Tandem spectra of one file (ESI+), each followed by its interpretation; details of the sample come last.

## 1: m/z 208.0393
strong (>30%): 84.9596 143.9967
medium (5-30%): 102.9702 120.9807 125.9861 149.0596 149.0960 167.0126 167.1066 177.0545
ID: Reads as inorganic or metal-containing ion. A better scan would help confirm this. Confidence 0.78. Eluted at 5.6 min.

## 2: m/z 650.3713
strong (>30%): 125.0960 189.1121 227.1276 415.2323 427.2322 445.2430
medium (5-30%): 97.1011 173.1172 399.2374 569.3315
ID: Best ion formula, uncertain: C31H56NO13+. Eluted at 5.6 min.
Peak formulas, by exact mass: 97.1011 C7H13+; 125.0960 C8H13O+; 173.1172 C9H17O3+; 189.1121 C9H17O4+; 227.1276 C12H19O4+; 399.2374 C21H35O7+; 415.2323 C21H35O8+; 427.2322 C22H35O8+; 445.2430 C22H37O9+; 569.3315 C30H49O10+ loss of CH7NO3

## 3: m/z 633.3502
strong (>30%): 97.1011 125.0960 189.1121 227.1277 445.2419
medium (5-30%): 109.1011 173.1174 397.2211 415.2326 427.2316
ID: Best ion formula, uncertain: C31H53O13+. Another ion of the same compound would help confirm this. Confidence 0.64. Eluted at 5.6 min.
Peak formulas, by exact mass: 97.1011 C7H13+; 109.1011 C8H13+; 125.0960 C8H13O+; 173.1174 C9H17O3+; 189.1121 C9H17O4+; 227.1277 C12H19O4+; 397.2211 C21H33O7+; 415.2326 C21H35O8+; 427.2316 C22H35O8+; 445.2419 C22H37O9+

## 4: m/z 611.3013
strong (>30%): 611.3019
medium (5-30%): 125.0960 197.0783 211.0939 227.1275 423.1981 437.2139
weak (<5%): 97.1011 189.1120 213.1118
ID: Best ion formula, uncertain: C29H48NaO12+. Eluted at 5.6 min.
Peak formulas, by exact mass: 97.1011 C7H13+; 125.0960 C8H13O+; 189.1120 C9H17O4+; 197.0783 C8H14NaO4+; 211.0939 C9H16NaO4+; 213.1118 C11H17O4+; 227.1275 C12H19O4+; 423.1981 C20H32NaO8+; 437.2139 C21H34NaO8+; 611.3019 C29H48NaO12+ precursor

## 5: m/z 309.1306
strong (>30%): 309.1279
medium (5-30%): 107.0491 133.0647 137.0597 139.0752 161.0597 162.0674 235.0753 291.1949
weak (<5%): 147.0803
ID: Small ions: 137.0597 C8H9O2+, 107.0491 C7H7O+. Formula: undetermined. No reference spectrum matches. Eluted at 5.6 min.

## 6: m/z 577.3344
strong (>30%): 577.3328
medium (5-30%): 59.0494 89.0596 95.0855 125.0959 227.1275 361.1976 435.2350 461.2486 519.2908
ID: Best ion formula, uncertain: C30H50NaO9+. Confidence 0.56. Eluted at 5.6 min.
Peak formulas, by exact mass: 59.0494 C3H7O+; 89.0596 C4H9O2+; 95.0855 C7H11+; 125.0959 C8H13O+; 227.1275 C12H19O4+; 361.1976 C19H30NaO5+; 435.2350 C22H36NaO7+; 577.3328 C30H50NaO9+ precursor

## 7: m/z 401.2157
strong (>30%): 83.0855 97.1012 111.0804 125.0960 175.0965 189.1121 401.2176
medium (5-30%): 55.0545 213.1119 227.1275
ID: Best ion formula, uncertain: C20H33O8+. Confidence 0.70. Eluted at 5.6 min.
Peak formulas, by exact mass: 55.0545 C4H7+; 83.0855 C6H11+; 97.1012 C7H13+; 111.0804 C7H11O+; 125.0960 C8H13O+; 175.0965 C8H15O4+; 189.1121 C9H17O4+; 213.1119 C11H17O4+; 227.1275 C12H19O4+; 401.2176 C20H33O8+ precursor

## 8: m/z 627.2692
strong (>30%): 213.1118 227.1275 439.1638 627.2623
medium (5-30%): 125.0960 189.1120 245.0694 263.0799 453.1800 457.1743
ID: Small ions: 125.0960 C8H13O+. Formula: undetermined. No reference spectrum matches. Eluted at 5.6 min.

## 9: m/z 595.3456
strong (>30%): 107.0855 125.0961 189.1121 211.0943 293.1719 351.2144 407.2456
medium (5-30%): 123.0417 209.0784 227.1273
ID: Best ion formula, uncertain: C30H52NaO10+. Another ion of the same compound would help confirm this. Confidence 0.69. Eluted at 5.6 min.
Peak formulas, by exact mass: 107.0855 C8H11+; 123.0417 C5H8NaO2+; 125.0961 C8H13O+; 189.1121 C9H17O4+; 209.0784 C9H14NaO4+; 211.0943 C9H16NaO4+; 227.1273 C12H19O4+; 293.1719 C15H26NaO4+; 351.2144 C18H32NaO5+

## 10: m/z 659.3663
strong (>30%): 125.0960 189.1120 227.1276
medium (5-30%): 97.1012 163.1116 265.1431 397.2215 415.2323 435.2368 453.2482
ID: Small ions: 163.1116 C11H15O+, 125.0960 C8H13O+, 97.1012 C7H13+. Formula candidates: C32H56N2O10P+, score 0.45. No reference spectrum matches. Eluted at 5.6 min.

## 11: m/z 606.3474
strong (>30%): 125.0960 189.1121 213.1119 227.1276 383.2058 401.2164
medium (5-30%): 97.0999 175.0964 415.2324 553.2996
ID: Best ion formula, uncertain: C29H52NO12+. Eluted at 5.6 min.
Peak formulas, by exact mass: 125.0960 C8H13O+; 175.0964 C8H15O4+; 189.1121 C9H17O4+; 213.1119 C11H17O4+; 227.1276 C12H19O4+; 383.2058 C20H31O7+; 401.2164 C20H33O8+; 415.2324 C21H35O8+; 553.2996 C29H45O10+ loss of 2 H2O + NH3

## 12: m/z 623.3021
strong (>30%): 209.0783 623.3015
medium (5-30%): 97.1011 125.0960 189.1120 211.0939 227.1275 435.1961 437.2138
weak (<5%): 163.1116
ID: Best ion formula, uncertain: C30H48NaO12+. Confidence 0.58. Eluted at 5.6 min.
Peak formulas, by exact mass: 97.1011 C7H13+; 125.0960 C8H13O+; 163.1116 C11H15O+; 189.1120 C9H17O4+; 209.0783 C9H14NaO4+; 211.0939 C9H16NaO4+; 227.1275 C12H19O4+; 437.2138 C21H34NaO8+; 623.3015 C30H48NaO12+ precursor

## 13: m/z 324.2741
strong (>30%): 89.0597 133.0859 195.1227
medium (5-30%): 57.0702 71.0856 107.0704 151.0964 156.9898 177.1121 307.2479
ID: [M+NH4]+ of C16H34O5; best candidate, uncertain: CCCCCCCCOCCOCCOCCOCCO. Confidence 0.65. Eluted at 5.6 min.
Peak formulas, by exact mass: 57.0702 C4H9+; 71.0856 C5H11+; 89.0597 C4H9O2+; 107.0704 C4H11O3+; 133.0859 C6H13O3+; 151.0964 C6H15O4+; 177.1121 C8H17O4+; 195.1227 C8H19O5+; 307.2479 C16H35O5+ loss of NH3
Ranked candidates for C16H34O5 [M+NH4]+: CCCCCCCCOCCOCCOCCOCCO: 0.65; other: 0.35

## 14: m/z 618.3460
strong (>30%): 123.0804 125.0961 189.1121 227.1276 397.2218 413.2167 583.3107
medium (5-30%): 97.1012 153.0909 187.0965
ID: Best ion formula, uncertain: C30H52NO12+. Another ion of the same compound would help confirm this. Confidence 0.54. Eluted at 5.6 min.
Peak formulas, by exact mass: 97.1012 C7H13+; 123.0804 C8H11O+; 125.0961 C8H13O+; 153.0909 C9H13O2+; 187.0965 C9H15O4+; 189.1121 C9H17O4+; 227.1276 C12H19O4+; 397.2218 C21H33O7+; 413.2167 C21H33O8+; 583.3107 C30H47O11+ loss of H2O + NH3

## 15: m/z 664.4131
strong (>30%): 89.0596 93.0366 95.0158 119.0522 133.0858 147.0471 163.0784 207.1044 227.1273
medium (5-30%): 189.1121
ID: Small ions: 133.0858 C6H13O3+, 89.0596 C4H9O2+. Formula: undetermined. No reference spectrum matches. Eluted at 5.7 min.

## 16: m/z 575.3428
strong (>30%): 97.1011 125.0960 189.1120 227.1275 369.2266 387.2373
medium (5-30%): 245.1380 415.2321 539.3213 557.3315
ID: Best ion formula, uncertain: C29H51O11+. Eluted at 5.7 min.
Peak formulas, by exact mass: 97.1011 C7H13+; 125.0960 C8H13O+; 189.1120 C9H17O4+; 227.1275 C12H19O4+; 245.1380 C12H21O5+; 369.2266 C20H33O6+; 387.2373 C20H35O7+; 415.2321 C21H35O8+; 539.3213 C29H47O9+ loss of 2 H2O; 557.3315 C29H49O10+ loss of H2O

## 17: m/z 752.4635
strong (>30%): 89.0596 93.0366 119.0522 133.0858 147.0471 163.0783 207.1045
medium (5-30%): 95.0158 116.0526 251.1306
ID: Best ion formula, uncertain: C33H70NO17+. This spectrum alone may not be enough to confirm it. Much of the strong signal is not assigned to this ion. Eluted at 5.7 min.

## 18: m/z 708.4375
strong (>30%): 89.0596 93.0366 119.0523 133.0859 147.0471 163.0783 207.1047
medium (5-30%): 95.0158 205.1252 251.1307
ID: Small ions: 133.0859 C6H13O3+, 89.0596 C4H9O2+. Formula: undetermined. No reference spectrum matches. Eluted at 5.7 min.

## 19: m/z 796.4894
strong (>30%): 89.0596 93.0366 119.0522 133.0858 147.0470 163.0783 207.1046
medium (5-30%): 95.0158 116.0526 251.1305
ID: Small ions: 133.0858 C6H13O3+, 89.0596 C4H9O2+. Formula: undetermined. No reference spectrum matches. Eluted at 5.7 min.

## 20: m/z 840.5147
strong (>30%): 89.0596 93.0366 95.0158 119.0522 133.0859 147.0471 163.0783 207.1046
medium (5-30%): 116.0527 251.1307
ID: Small ions: 133.0859 C6H13O3+, 89.0596 C4H9O2+. Formula: undetermined. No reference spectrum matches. Eluted at 5.7 min.

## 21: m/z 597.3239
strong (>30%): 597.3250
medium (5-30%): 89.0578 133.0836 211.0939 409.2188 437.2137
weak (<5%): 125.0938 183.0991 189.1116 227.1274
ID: Best ion formula, uncertain: C29H50NaO11+. Eluted at 5.7 min.
Peak formulas, by exact mass: 125.0938 C6H14NaO+; 183.0991 C8H16NaO3+; 189.1116 C9H17O4+; 211.0939 C9H16NaO4+; 227.1274 C12H19O4+; 409.2188 C20H34NaO7+; 437.2137 C21H34NaO8+; 597.3250 C29H50NaO11+ precursor

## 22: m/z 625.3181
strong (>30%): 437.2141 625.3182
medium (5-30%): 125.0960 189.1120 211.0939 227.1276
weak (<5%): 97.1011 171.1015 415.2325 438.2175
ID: Best ion formula, uncertain: C30H50NaO12+. Eluted at 5.8 min.
Peak formulas, by exact mass: 97.1011 C7H13+; 125.0960 C8H13O+; 171.1015 C9H15O3+; 189.1120 C9H17O4+; 211.0939 C9H16NaO4+; 227.1276 C12H19O4+; 415.2325 C21H35O8+; 437.2141 C21H34NaO8+; 625.3182 C30H50NaO12+ precursor

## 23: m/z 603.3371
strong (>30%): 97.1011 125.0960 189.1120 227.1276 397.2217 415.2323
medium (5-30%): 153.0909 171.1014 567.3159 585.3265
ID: Best ion formula, uncertain: C30H51O12+. Eluted at 5.8 min.
Peak formulas, by exact mass: 97.1011 C7H13+; 125.0960 C8H13O+; 153.0909 C9H13O2+; 171.1014 C9H15O3+; 189.1120 C9H17O4+; 227.1276 C12H19O4+; 397.2217 C21H33O7+; 415.2323 C21H35O8+; 567.3159 C30H47O10+ loss of 2 H2O; 585.3265 C30H49O11+ loss of H2O

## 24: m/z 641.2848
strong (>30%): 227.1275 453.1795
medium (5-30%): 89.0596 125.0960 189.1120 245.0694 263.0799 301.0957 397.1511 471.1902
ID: Small ions: 125.0960 C8H13O+, 89.0596 C4H9O2+. Formula: undetermined. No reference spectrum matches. Eluted at 5.8 min.

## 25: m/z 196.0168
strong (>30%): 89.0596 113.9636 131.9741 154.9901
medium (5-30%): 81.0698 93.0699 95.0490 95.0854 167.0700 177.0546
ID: Reads as iron adduct ion (FeC6H10N3O+). Confidence 0.60. Eluted at 5.8 min.

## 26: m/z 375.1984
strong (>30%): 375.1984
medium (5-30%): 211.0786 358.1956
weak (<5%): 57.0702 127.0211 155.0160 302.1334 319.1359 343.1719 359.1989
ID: Ion C22H31O3S+, likely [M+H]+ of C22H30O3S; structure open. Confidence 0.76. Eluted at 5.8 min.
Peak formulas, by exact mass: 57.0702 C4H9+; 155.0160 C7H7O2S+; 211.0786 C11H15O2S+; 319.1359 C18H23O3S+ loss of C4H8; 343.1719 C21H27O2S+ loss of CH4O; 358.1956 C22H30O2S+•; 375.1984 C22H31O3S+ precursor
Ranked candidates for C22H30O3S [M+H]+: Cc1cc(O)c(C(C)(C)C)cc1S(=O)c1cc(C(C)(C)C)c(O)cc1C: 0.36; Cc1cc(S(=O)c2cc(C)c(O)c(C(C)(C)C)c2)cc(C(C)(C)C)c1O: 0.18; other: 0.46

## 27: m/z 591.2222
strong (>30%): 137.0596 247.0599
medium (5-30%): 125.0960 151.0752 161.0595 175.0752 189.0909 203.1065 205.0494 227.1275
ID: Formula candidates: C33H35O10+, score 0.81. If right, neutral C33H34O10, [M+H]+. Assuming C33H35O10+: assigned ions: 247.0599 C13H11O5+, 227.1275 C12H19O4+, 205.0494 C11H9O4+, 203.1065 C13H15O2+, 189.0909 C12H13O2+, 175.0752 C11H11O2+, 161.0595 C10H9O2+, 151.0752 C9H11O2+, 137.0596 C8H9O2+, 125.0960 C8H13O+. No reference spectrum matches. Eluted at 5.8 min.

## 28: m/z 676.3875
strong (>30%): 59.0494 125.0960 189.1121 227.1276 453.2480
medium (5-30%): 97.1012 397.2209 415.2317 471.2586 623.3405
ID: Small ions: 125.0960 C8H13O+, 97.1012 C7H13+, 59.0494 C3H7O+. Formula: undetermined. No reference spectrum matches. Eluted at 5.9 min.

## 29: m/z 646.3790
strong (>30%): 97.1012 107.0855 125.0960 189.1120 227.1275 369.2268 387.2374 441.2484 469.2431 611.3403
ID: Formula candidates: C32H56NO12+, score 0.78. If right, neutral C32H52O12, [M+NH4]+. Assuming C32H56NO12+: main product ions: 469.2431 C24H37O9+, 441.2484 C23H37O8+, 387.2374 C20H35O7+, 369.2268 C20H33O6+, 227.1275 C12H19O4+, 189.1120 C9H17O4+, 125.0960 C8H13O+, 107.0855 C8H11+, 97.1012 C7H13+. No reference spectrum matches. Eluted at 5.9 min.

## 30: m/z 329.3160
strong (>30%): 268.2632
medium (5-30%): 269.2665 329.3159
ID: [M+H]+ of C19H40N2O2; probably N,N-dimethyl-3-(tetradecanoylamino)propan-1-amine oxide, CCCCCCCCCCCCCC(=O)NCCC[N+](C)(C)[O-] or a near isomer. Confidence 0.72. Eluted at 5.9 min.
Peak formulas, by exact mass: 268.2632 C17H34NO+ loss of C2H7NO; 329.3159 C19H41N2O2+ precursor
Ranked candidates for C19H40N2O2 [M+H]+: N,N-dimethyl-3-(tetradecanoylamino)propan-1-amine oxide, CCCCCCCCCCCCCC(=O)NCCC[N+](C)(C)[O-]: 0.72; other: 0.28

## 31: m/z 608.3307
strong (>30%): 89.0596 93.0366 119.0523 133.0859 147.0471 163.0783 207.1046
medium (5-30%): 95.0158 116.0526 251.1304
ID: Small ions: 133.0859 C6H13O3+, 89.0596 C4H9O2+. Formula: undetermined. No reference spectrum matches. Eluted at 5.9 min.

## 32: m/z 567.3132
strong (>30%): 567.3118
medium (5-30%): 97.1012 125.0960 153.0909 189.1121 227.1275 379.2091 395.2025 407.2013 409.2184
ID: Ion C28H48NaO10+, likely [M+Na]+ of C28H48O10; structure open. Another ion of the same compound would help confirm this. Confidence 0.73. Eluted at 5.9 min.
Peak formulas, by exact mass: 97.1012 C7H13+; 125.0960 C8H13O+; 153.0909 C9H13O2+; 189.1121 C9H17O4+; 227.1275 C12H19O4+; 379.2091 C19H32NaO6+; 409.2184 C20H34NaO7+; 567.3118 C28H48NaO10+ precursor

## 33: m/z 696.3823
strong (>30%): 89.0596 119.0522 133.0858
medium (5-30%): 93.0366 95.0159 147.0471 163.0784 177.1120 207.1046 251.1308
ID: Small ions: 133.0858 C6H13O3+, 89.0596 C4H9O2+. Formula: undetermined. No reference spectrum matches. Eluted at 5.9 min.

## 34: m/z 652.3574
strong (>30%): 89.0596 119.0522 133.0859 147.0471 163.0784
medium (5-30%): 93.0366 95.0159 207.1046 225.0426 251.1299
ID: Small ions: 133.0859 C6H13O3+, 89.0596 C4H9O2+. Formula: undetermined. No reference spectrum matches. Eluted at 5.9 min.

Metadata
Source given for the study: built environment
MS platform: Q Exactive
Sample: method: C18 positive ESI Q Exactive Plus; setting: research building; extract: 50% ethanol; material: metal surface swab; surface location: MensRestroom_DoorHandle
Data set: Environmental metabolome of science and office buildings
Keywords: built environment
